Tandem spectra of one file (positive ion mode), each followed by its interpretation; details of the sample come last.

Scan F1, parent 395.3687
395.371 999 "C29H47+ (precursor)"
145.104 271
81.069 209 "C6H9+"
133.101 181 "C10H13+"
159.118 178 "C12H15+"
147.120 125
393.300 122
161.132 113 "C12H17+"
107.085 106
105.073 105
157.103 90 "C12H13+"
173.135 83
95.086 73 "C7H11+"
97.102 72 "C7H13+"
ID: Best ion formula, uncertain: C29H47+. Class: Steroids and steroid derivatives. (p = 0.88). Retention time: 489 s.
Possible structures (probability): Ikshusterol, CCC(CCC(C)C1CCC2C3C(O)C=C4CC(O)CCC4(C)C3CCC12C)C(C)C as [M+H-2H2O]+: 0.19; Stigmast-4-ene-3,6-diol, CCC(CCC(C)C1CCC2C3CC(O)C4=CC(O)CCC4(C)C3CCC12C)C(C)C as [M+H-2H2O]+: 0.04; CCC(CCC(C)C1CCC2C3C=CC4=CC=CCC4(C)C3CCC12C)C(C)C as [M+H]+: 0.04; none of these: 0.73

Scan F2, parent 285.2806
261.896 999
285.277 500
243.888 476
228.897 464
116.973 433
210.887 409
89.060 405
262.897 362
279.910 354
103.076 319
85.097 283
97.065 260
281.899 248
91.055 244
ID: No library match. Formula: undetermined. Low-mass fragments fit 89.060 C4H9O2+. Retention time: 475 s.

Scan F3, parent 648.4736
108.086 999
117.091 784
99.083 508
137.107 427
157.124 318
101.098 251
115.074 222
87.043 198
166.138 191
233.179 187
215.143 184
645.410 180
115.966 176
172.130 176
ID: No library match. Formula: undetermined. Low-mass fragments fit 101.098 C6H13O+, 87.043 C4H7O2+. Retention time: 462 s.

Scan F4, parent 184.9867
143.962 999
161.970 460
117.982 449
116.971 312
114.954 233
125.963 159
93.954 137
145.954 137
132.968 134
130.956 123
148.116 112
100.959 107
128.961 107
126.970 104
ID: Likely inorganic or metal-containing ion. This scan alone may not settle the call. (p = 0.78). Retention time: 459 s.

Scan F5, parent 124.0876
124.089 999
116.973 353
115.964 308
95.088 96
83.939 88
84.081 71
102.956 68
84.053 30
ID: Best ion formula, uncertain: C6H10N3+. This scan alone may not settle the call. Retention time: 456 s.

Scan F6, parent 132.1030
86.097 999 "C5H12N+ loss of CH2O2"
132.103 427 "C6H14NO2+ (precursor)"
88.004 176
115.967 158
87.103 140
89.002 129
116.971 112
121.969 82
106.016 76
97.011 68
113.964 59
107.013 56
98.009 42
99.951 42
ID: Ion C6H14NO2+, likely [M+H]+ of C6H13NO2; structure open. Class: Carboxylic acids and derivatives. This scan alone may not settle the call. (p = 0.84). Retention time: 489 s.
Possible structures for C6H13NO2 [M+H]+ (probability): Leucine, CC(C)CC(N)C(=O)O: 0.20; Isoleucine, CCC(C)C(N)C(=O)O: 0.04; none of these: 0.76

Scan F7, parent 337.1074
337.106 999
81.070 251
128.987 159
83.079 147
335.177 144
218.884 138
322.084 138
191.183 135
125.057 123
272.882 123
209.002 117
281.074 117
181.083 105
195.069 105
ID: Best ion formula, uncertain: C18H18NaO5+. This scan alone may not settle the call. Retention time: 448 s.

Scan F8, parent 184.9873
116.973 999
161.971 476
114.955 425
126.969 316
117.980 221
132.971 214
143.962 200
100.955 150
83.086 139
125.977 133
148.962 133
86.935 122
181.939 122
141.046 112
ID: Likely inorganic or metal-containing ion. This scan alone may not settle the call. (p = 0.71). Retention time: 489 s.

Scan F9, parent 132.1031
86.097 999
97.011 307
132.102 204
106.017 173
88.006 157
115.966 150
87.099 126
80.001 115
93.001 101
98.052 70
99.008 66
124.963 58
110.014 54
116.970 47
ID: Ion formula C6H14NO2+; adduct and structure open. This scan alone may not settle the call. Retention time: 456 s.

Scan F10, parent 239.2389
85.102 999 "C6H13+ loss of C10H18O"
81.070 779 "C6H9+ loss of C10H22O"
95.087 775 "C7H11+ loss of C9H20O"
83.086 492 "C6H11+ loss of C10H20O"
109.102 468 "C8H13+ loss of C8H18O"
163.076 280
156.991 228
123.119 217 "C9H15+ loss of C7H16O"
239.242 196
96.091 180
115.963 171
97.102 164 "C7H13+ loss of C9H18O"
137.135 113
96.937 81
ID: Best ion formula, uncertain: C16H31O+. May be an in-source fragment. (p = 0.59). Retention time: 434 s.

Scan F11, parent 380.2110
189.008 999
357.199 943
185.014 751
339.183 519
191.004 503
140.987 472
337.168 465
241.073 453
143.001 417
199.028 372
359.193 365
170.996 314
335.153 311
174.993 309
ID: Likely metal adduct ion. (p = 0.67). Retention time: 442 s.

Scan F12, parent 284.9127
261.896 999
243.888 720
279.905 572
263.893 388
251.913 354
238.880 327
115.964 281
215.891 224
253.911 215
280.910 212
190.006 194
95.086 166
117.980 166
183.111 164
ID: Likely inorganic or metal-containing ion. This scan alone may not settle the call. (p = 0.78). Retention time: 486 s.

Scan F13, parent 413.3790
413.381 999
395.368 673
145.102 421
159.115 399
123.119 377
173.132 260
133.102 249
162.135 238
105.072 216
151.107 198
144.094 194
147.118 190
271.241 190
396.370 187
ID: Best ion formula, uncertain: C29H49O+. Retention time: 490 s.

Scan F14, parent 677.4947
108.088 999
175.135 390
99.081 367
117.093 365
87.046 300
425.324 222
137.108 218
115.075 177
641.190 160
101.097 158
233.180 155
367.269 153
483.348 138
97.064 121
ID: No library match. Formula: undetermined. Low-mass fragments fit 137.108 C8H13N2+, 87.046 C4H7O2+. Retention time: 472 s.

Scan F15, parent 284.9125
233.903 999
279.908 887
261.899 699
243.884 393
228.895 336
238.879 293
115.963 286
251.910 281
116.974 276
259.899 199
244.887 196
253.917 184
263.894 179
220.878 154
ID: Likely inorganic or metal-containing ion. This scan alone may not settle the call. (p = 0.77). Retention time: 458 s.

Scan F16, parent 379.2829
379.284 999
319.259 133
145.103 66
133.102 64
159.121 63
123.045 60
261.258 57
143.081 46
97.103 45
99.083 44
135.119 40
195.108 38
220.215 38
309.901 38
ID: Ion formula C21H40NaO4+; adduct and structure open. This ion alone may not settle the call. Retention time: 471 s.

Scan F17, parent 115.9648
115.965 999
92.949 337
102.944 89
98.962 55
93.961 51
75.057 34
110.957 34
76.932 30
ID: Likely inorganic or metal-containing ion. (p = 0.80). Retention time: 472 s.

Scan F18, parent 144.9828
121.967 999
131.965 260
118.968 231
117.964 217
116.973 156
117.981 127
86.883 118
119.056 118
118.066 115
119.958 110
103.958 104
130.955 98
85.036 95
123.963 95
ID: Likely inorganic or metal-containing ion. This scan alone may not settle the call. (p = 0.75). Retention time: 454 s.

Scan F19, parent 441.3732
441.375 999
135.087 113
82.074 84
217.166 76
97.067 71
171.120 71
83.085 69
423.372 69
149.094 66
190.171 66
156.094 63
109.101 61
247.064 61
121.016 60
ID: Ion formula C30H49O2+; adduct and structure open. This scan alone may not settle the call. Retention time: 466 s.

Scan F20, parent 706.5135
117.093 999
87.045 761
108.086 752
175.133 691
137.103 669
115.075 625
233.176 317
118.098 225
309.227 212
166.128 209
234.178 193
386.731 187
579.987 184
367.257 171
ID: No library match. Formula: undetermined. Low-mass fragments fit 87.045 C4H7O2+. Retention time: 483 s.

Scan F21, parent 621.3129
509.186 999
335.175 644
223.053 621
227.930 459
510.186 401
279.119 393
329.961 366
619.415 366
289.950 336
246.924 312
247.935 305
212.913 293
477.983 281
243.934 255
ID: Ion formula C33H51O7P2+; adduct and structure open. This scan alone may not settle the call. Retention time: 493 s.

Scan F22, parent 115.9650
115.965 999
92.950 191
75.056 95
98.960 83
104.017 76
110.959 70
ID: Likely inorganic or metal-containing ion. This scan alone may not settle the call. (p = 0.78). Retention time: 440 s.

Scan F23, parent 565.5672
282.283 999 "C18H36NO+"
310.315 859 "C20H40NO+"
565.572 709 "C36H73N2O2+ (precursor)"
327.340 705 "C20H43N2O+"
281.297 500 "C18H37N2+"
309.328 314 "C20H41N2+"
299.310 281 "C18H39N2O+"
311.315 257
283.286 214
328.336 140
165.056 100
110.066 87
80.949 86
85.102 80 "C6H13+"
ID: [M+H]+ of C36H72N2O2; a weak lead is N-[2-(hexadecanoylamino)ethyl]octadecanamide, CCCCCCCCCCCCCCCCCC(=O)NCCNC(=O)CCCCCCCCCCCCCCC or something close to it. (p = 0.70). Retention time: 479 s.
Possible structures for C36H72N2O2 [M+H]+ (probability): N-[2-(hexadecanoylamino)ethyl]octadecanamide, CCCCCCCCCCCCCCCCCC(=O)NCCNC(=O)CCCCCCCCCCCCCCC: 0.70; none of these: 0.30

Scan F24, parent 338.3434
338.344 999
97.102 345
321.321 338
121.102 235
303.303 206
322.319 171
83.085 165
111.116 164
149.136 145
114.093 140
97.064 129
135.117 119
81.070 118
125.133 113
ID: Tentatively the lipid FA 22:1 amide (C22H43NO, [M+H]+). Retention time: 488 s.

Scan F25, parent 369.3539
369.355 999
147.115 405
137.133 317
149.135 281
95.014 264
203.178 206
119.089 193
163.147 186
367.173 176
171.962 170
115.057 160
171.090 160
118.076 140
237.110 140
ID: Best ion formula, uncertain: C27H45+. This scan alone may not settle the call. Much of the strong signal is not assigned to this ion. Retention time: 453 s.

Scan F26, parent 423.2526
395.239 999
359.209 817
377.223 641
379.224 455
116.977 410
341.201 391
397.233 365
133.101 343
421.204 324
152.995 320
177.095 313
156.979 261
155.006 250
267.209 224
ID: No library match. Formula: undetermined. Retention time: 476 s.

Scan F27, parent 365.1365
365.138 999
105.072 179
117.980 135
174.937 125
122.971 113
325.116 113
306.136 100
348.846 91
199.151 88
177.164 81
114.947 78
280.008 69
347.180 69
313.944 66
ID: Best ion formula, uncertain: C20H22NaO5+. This scan alone may not settle the call. Retention time: 448 s.

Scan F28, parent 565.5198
265.256 999 "C18H33O+"
529.504 405 "C36H65O2+ loss of 2 H2O"
247.243 347 "C18H31+"
121.104 298
283.262 244
109.104 206
149.137 197
81.072 193 "C6H9+"
97.101 184 "C7H13+"
205.013 161
95.090 143
167.143 143 "C11H19O+"
122.034 139
310.313 125
ID: Best ion formula, uncertain: C36H69O4+. Class: Fatty Acyls. (p = 0.72). Retention time: 443 s.

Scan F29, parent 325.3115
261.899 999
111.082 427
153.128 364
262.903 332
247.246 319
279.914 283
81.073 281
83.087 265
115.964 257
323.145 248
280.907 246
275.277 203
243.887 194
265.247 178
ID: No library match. Formula: undetermined. Low-mass fragments fit 111.082 C7H11O+, 83.087 C6H11+. Retention time: 456 s.

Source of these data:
Species: Homo sapiens
Instrument: maXis
Study design: Fecal metabolomics of infants, comparing those who responded to rotavirus vaccine with those who did not. Stool extracts were profiled by untargeted LC-MS/MS alongside blanks and pooled QC samples.
Sample metadata: clinical group: rotavirus vaccine responder; material: stool; treatment: antibiotic use: <6 months; extract: 90% ethanol; cesarean delivery: Yes
Project: CMI - UVA Fecal Metabolomics Rotavirus Dataset
Accession: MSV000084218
